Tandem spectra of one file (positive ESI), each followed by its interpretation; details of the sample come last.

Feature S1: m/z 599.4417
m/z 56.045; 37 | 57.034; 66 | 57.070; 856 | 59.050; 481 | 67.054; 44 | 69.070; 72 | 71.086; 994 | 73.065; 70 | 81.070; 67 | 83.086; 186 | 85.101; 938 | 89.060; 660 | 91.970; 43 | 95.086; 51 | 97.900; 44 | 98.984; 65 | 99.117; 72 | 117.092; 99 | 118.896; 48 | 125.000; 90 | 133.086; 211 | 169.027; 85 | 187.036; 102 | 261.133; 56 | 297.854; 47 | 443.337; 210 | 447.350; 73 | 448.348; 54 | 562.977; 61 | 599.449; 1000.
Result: Fragments with one fitting formula: 133.086 C6H13O3+, 117.092 C6H13O2+, 99.117 C7H15+, 95.086 C7H11+, 89.060 C4H9O2+, 85.101 C6H13+, 83.086 C6H11+, 81.070 C6H9+, 73.065 C4H9O+, 71.086 C5H11+, 69.070 C5H9+, 59.050 C3H7O+, 57.070 C4H9+, 57.034 C3H5O+. Possible markers: 133.086 (polyethylene glycol unit), 89.060 (polyethylene glycol unit). Elutes at 518 s.

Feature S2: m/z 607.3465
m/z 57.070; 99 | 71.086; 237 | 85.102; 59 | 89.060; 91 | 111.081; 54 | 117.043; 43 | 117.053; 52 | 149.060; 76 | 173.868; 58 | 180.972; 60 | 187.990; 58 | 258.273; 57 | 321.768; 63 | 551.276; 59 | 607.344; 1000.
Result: Fragments with one fitting formula: 111.081 C7H11O+, 89.060 C4H9O2+, 85.102 C6H13+, 71.086 C5H11+, 57.070 C4H9+. Possible markers: 89.060 (polyethylene glycol unit). Elutes at 520 s.

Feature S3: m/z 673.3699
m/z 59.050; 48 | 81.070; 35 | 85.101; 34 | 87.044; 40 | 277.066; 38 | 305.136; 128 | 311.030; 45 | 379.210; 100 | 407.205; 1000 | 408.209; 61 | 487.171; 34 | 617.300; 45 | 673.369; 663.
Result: Candidate ion formulas, none certain: C36H53N2O10+ (78% of fragment height). Elutes at 520 s.

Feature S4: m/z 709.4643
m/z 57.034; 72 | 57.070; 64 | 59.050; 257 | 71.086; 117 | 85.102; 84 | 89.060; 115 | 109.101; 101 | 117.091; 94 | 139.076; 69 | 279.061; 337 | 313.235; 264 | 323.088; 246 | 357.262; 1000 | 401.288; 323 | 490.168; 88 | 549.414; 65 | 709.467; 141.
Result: Fragments with one fitting formula: 139.076 C8H11O2+, 117.091 C6H13O2+, 109.101 C8H13+, 89.060 C4H9O2+, 85.102 C6H13+, 71.086 C5H11+, 59.050 C3H7O+, 57.070 C4H9+, 57.034 C3H5O+. Elutes at 521 s.

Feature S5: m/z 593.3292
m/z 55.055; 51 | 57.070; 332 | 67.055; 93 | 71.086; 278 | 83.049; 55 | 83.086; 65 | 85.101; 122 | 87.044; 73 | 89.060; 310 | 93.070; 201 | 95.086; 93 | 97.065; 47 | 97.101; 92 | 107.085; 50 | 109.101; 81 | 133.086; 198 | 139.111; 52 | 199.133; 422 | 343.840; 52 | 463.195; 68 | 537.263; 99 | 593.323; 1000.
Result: Fragments with one fitting formula: 133.086 C6H13O3+, 109.101 C8H13+, 107.085 C8H11+, 97.101 C7H13+, 97.065 C6H9O+, 95.086 C7H11+, 93.070 C7H9+, 89.060 C4H9O2+, 87.044 C4H7O2+, 85.101 C6H13+, 83.086 C6H11+, 71.086 C5H11+, 67.055 C5H7+, 57.070 C4H9+, 55.055 C4H7+. Possible markers: 133.086 (polyethylene glycol unit), 89.060 (polyethylene glycol unit). Candidate ion formulas, none certain: C30H50NaO10+ (89% of fragment height). Elutes at 521 s.

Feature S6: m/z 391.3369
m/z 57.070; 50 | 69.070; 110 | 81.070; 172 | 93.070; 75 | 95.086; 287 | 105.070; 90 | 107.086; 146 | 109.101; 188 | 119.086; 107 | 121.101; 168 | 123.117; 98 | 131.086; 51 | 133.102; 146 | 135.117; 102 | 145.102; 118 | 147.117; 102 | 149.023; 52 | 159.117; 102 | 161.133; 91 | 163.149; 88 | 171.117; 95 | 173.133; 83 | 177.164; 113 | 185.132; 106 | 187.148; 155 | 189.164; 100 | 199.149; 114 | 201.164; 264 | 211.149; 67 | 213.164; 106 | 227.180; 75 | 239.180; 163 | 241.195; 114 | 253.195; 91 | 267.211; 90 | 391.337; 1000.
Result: Best ion formula, uncertain: C29H43+. Another ion of the same compound would help confirm this. Elutes at 521 s.
Annotated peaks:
391.337 C29H43+ (precursor)
267.211 C20H27+
253.195 C19H25+
241.195 C18H25+
239.180 C18H23+
227.180 C17H23+
213.164 C16H21+
211.149 C16H19+
201.164 C15H21+
199.149 C15H19+
189.164 C14H21+
187.148 C14H19+
185.132 C14H17+
177.164 C13H21+
173.133 C13H17+
171.117 C13H15+
163.149 C12H19+
161.133 C12H17+
159.117 C12H15+
147.117 C11H15+
145.102 C11H13+
135.117 C10H15+
133.102 C10H13+
131.086 C10H11+
123.117 C9H15+
121.101 C9H13+
119.086 C9H11+
109.101 C8H13+
107.086 C8H11+
105.070 C8H9+
95.086 C7H11+
93.070 C7H9+
81.070 C6H9+
69.070 C5H9+
57.070 C4H9+

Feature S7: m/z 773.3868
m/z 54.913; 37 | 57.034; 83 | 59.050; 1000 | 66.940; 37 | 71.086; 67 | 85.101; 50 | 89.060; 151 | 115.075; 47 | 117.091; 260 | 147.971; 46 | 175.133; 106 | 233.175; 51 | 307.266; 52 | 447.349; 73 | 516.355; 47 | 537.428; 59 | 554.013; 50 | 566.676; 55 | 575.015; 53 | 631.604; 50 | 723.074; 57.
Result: Fragments with one fitting formula: 117.091 C6H13O2+, 89.060 C4H9O2+, 85.101 C6H13+, 71.086 C5H11+, 59.050 C3H7O+, 57.034 C3H5O+. Possible markers: 89.060 (polyethylene glycol unit). Elutes at 522 s.

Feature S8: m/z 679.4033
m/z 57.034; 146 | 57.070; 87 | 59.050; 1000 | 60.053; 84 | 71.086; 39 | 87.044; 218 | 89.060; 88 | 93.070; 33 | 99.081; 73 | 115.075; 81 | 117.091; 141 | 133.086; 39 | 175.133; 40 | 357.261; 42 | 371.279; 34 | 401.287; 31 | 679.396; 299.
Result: Fragments with one fitting formula: 117.091 C6H13O2+, 115.075 C6H11O2+, 99.081 C6H11O+, 89.060 C4H9O2+, 87.044 C4H7O2+, 59.050 C3H7O+, 57.070 C4H9+, 57.034 C3H5O+. Candidate ion formulas, none certain: C35H60NaO11+ (92% of fragment height); C37H59O11+ (82% of fragment height). Elutes at 523 s.

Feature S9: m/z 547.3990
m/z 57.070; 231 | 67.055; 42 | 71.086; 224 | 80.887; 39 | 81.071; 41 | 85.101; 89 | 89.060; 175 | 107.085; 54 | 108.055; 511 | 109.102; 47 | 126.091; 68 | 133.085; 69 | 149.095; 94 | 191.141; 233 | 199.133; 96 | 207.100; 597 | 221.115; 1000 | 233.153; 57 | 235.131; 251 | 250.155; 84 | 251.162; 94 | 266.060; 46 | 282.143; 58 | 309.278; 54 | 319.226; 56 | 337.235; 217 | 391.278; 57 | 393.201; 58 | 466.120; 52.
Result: Best ion formula, uncertain: C33H55O6+. This spectrum alone may not be enough to confirm it. Elutes at 526 s.

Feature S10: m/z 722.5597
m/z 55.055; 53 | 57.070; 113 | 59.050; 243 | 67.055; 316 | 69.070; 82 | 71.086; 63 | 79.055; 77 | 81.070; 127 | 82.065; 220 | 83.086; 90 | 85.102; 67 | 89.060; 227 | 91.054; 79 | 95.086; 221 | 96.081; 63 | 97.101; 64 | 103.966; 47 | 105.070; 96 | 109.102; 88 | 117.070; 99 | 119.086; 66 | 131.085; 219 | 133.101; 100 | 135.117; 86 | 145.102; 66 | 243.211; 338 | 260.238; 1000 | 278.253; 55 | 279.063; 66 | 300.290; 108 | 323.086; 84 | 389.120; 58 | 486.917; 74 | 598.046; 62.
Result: Best ion formula, uncertain: C42H76NO8+. Elutes at 527 s.
Annotated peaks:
300.290 C18H38NO2+
260.238 C18H30N+
243.211 C18H27+
145.102 C11H13+
135.117 C10H15+
133.101 C10H13+
131.085 C10H11+
119.086 C9H11+
117.070 C9H9+
109.102 C8H13+
105.070 C8H9+
97.101 C7H13+
96.081 C6H10N+
95.086 C7H11+
91.054 C7H7+
85.102 C6H13+
83.086 C6H11+
82.065 C5H8N+
81.070 C6H9+
79.055 C6H7+
71.086 C5H11+
69.070 C5H9+
67.055 C5H7+
59.050 C3H7O+
57.070 C4H9+
55.055 C4H7+

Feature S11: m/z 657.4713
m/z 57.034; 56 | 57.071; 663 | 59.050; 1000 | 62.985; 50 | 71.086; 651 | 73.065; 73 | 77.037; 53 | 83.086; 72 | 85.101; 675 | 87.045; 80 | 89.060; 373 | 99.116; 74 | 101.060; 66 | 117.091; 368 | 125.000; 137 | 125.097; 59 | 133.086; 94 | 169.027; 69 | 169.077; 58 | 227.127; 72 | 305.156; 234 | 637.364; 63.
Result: Fragments with one fitting formula: 169.077 C11H9N2+, 125.097 C8H13O+, 117.091 C6H13O2+, 101.060 C5H9O2+, 99.116 C7H15+, 89.060 C4H9O2+, 87.045 C4H7O2+, 85.101 C6H13+, 83.086 C6H11+, 73.065 C4H9O+, 71.086 C5H11+, 59.050 C3H7O+, 57.071 C4H9+, 57.034 C3H5O+. Possible markers: 89.060 (polyethylene glycol unit). Elutes at 527 s.

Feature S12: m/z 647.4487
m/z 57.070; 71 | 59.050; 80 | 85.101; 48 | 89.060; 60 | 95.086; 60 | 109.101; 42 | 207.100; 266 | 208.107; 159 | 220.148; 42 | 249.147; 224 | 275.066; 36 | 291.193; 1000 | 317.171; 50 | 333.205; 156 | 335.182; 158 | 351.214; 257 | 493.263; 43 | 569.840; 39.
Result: Fragments with one fitting formula: 95.086 C7H11+, 89.060 C4H9O2+, 59.050 C3H7O+, 57.070 C4H9+. Elutes at 532 s.

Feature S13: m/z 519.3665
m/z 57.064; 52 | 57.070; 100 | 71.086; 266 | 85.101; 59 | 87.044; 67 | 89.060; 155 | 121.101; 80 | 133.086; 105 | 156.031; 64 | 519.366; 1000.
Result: Fragments with one fitting formula: 133.086 C6H13O3+, 121.101 C9H13+, 89.060 C4H9O2+, 87.044 C4H7O2+, 85.101 C6H13+, 71.086 C5H11+, 57.070 C4H9+. Possible markers: 133.086 (polyethylene glycol unit), 89.060 (polyethylene glycol unit). Candidate ion formulas, none certain: C29H52NaO6+ (83% of fragment height). Elutes at 533 s.

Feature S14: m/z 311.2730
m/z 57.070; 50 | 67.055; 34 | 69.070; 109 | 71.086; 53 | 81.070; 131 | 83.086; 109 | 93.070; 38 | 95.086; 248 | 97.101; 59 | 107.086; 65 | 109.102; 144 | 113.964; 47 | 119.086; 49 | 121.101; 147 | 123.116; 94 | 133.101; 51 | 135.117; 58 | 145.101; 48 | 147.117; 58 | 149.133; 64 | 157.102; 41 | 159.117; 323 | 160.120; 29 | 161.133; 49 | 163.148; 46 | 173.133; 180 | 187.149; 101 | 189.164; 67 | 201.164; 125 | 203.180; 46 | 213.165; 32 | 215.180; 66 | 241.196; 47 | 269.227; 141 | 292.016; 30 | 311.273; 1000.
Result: Best ion formula, uncertain: C23H35+. Elutes at 538 s.
Annotated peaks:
311.273 C23H35+ (precursor)
269.227 C20H29+ loss of C3H6
241.196 C18H25+ loss of C5H10
215.180 C16H23+ loss of C7H12
213.165 C16H21+ loss of C7H14
203.180 C15H23+
201.164 C15H21+
189.164 C14H21+
187.149 C14H19+
173.133 C13H17+
163.148 C12H19+
161.133 C12H17+
159.117 C12H15+
157.102 C12H13+
149.133 C11H17+
147.117 C11H15+
145.101 C11H13+
135.117 C10H15+
133.101 C10H13+
123.116 C9H15+
121.101 C9H13+
119.086 C9H11+
109.102 C8H13+
107.086 C8H11+
97.101 C7H13+
95.086 C7H11+
93.070 C7H9+
83.086 C6H11+
81.070 C6H9+
71.086 C5H11+
69.070 C5H9+
67.055 C5H7+
57.070 C4H9+

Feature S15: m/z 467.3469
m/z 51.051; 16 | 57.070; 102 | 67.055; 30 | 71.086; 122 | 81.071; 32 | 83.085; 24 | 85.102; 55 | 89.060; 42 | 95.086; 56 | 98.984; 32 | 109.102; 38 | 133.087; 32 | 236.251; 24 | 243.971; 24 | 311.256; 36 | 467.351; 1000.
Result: Best ion formula, uncertain: C24H52O6P+. Elutes at 542 s.
Annotated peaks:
467.351 C24H52O6P+ (precursor)
109.102 C8H13+
98.984 H4O4P+
95.086 C7H11+
85.102 C6H13+
83.085 C6H11+
81.071 C6H9+
71.086 C5H11+
67.055 C5H7+
57.070 C4H9+
Structure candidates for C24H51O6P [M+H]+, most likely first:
bis(2-decoxyethyl) hydrogen phosphate, CCCCCCCCCCOCCOP(=O)(O)OCCOCCCCCCCCCC 0.30
not listed 0.70

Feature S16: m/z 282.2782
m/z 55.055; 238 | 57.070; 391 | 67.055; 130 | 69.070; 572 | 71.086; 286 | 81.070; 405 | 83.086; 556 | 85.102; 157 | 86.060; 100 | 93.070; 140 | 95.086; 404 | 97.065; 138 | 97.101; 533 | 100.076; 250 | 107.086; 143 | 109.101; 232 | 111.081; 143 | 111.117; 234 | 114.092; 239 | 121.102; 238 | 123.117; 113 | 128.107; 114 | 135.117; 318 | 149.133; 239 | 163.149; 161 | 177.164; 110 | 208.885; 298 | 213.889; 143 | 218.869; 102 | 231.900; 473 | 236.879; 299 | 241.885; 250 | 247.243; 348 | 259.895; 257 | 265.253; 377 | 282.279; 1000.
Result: Best ion formula, uncertain: C18H36NO+. This scan alone may not settle the call. Elutes at 544 s.
Annotated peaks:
282.279 C18H36NO+ (precursor)
265.253 C18H33O+ loss of NH3
247.243 C18H31+ loss of H2O + NH3
149.133 C11H17+
135.117 C10H15+
128.107 C7H14NO+
123.117 C9H15+
121.102 C9H13+
114.092 C6H12NO+
111.117 C8H15+
111.081 C7H11O+
109.101 C8H13+
107.086 C8H11+
100.076 C5H10NO+
97.101 C7H13+
97.065 C6H9O+
95.086 C7H11+
93.070 C7H9+
86.060 C4H8NO+
85.102 C6H13+
83.086 C6H11+
81.070 C6H9+
71.086 C5H11+
69.070 C5H9+
67.055 C5H7+
57.070 C4H9+
55.055 C4H7+

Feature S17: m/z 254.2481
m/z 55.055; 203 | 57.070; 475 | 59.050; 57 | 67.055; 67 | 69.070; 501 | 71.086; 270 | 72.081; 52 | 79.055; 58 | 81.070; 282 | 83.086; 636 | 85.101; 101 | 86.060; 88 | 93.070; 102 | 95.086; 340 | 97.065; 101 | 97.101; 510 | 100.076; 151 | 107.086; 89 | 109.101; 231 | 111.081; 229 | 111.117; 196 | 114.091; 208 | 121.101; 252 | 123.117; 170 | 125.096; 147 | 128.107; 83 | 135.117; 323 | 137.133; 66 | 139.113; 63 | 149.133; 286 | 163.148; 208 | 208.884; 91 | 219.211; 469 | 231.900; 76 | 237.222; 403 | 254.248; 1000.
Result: Ion C16H32NO+, likely [M+H]+ of C16H31NO; structure open. Likely class: Fatty Acyls. Elutes at 545 s.
Annotated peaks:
254.248 C16H32NO+ (precursor)
237.222 C16H29O+ loss of NH3
219.211 C16H27+ loss of H2O + NH3
139.113 C9H15O+
137.133 C10H17+
135.117 C10H15+
128.107 C7H14NO+
125.096 C8H13O+
123.117 C9H15+
121.101 C9H13+
114.091 C6H12NO+
111.117 C8H15+
111.081 C7H11O+
109.101 C8H13+
107.086 C8H11+
100.076 C5H10NO+
97.101 C7H13+
97.065 C6H9O+
95.086 C7H11+
93.070 C7H9+
86.060 C4H8NO+
85.101 C6H13+
83.086 C6H11+
81.070 C6H9+
79.055 C6H7+
72.081 C4H10N+
71.086 C5H11+
69.070 C5H9+
67.055 C5H7+
59.050 C3H7O+
57.070 C4H9+
55.055 C4H7+

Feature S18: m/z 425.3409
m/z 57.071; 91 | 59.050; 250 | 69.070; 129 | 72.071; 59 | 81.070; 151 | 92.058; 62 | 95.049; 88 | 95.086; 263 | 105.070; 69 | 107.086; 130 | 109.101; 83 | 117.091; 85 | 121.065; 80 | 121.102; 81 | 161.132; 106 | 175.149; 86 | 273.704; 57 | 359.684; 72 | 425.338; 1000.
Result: Candidate ion formulas, none certain: C29H45O2+ (78% of fragment height). If C29H45O2+: peaks explained: 175.149 C13H19+, 161.132 C12H17+, 121.102 C9H13+, 121.065 C8H9O+, 117.091 C6H13O2+, 109.101 C8H13+, 107.086 C8H11+, 105.070 C8H9+, 95.086 C7H11+, 95.049 C6H7O+, 81.070 C6H9+, 69.070 C5H9+, 59.050 C3H7O+, 57.071 C4H9+. Elutes at 560 s.

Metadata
Organism: Homo sapiens
Acquired on: Q Exactive
Preparation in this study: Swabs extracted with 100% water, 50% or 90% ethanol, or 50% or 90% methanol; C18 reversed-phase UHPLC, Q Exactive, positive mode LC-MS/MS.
Material: feces
Extract: 90% methanol
Swab type: S2
Method: C18 RP-UHPLC Q Exactive positive
Dataset: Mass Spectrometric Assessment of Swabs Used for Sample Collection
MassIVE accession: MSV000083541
